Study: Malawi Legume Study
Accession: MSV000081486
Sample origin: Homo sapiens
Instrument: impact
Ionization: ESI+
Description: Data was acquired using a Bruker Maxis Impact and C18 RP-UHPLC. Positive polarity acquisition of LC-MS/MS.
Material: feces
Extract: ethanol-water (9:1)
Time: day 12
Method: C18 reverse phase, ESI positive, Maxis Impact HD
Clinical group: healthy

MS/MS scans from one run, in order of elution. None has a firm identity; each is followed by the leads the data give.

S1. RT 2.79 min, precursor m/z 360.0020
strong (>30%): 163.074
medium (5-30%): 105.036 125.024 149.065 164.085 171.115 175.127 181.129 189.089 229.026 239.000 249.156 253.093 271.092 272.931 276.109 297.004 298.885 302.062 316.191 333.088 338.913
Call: Candidate ion formulas, none certain: C12H15BrN3O3S+ 0.10. Low-mass fragments fit 125.024 C6H5O3+.

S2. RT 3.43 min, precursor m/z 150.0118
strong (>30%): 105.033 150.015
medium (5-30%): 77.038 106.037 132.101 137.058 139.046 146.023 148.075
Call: Candidate ion formulas, none certain: C6H4N3S+ 0.11.

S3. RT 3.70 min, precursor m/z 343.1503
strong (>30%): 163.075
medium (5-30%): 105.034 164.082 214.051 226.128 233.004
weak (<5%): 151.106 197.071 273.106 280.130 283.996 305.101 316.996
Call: Candidate ion formulas, none certain: C15H23N2O7+ 0.10.

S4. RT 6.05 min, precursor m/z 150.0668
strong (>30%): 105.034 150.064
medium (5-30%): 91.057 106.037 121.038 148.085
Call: Tentative composition C6H13O2S+. What was isolated is the M+1 isotope of that ion.

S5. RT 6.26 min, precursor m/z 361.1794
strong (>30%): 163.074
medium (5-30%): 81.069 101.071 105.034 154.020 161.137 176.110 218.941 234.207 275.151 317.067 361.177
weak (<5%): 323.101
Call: Candidate ion formulas, none certain: C16H29N2O5S+ 0.09. Low-mass fragments fit 101.071 C4H9N2O+.

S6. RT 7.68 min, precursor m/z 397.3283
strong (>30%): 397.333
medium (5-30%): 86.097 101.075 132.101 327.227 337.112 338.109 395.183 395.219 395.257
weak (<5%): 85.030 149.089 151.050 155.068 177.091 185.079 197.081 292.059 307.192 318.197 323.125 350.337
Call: Low-mass fragments fit 86.097 C5H12N+, 85.030 C4H5O2+. Often a marker: 86.097 (leucine or isoleucine immonium); isomers are possible.
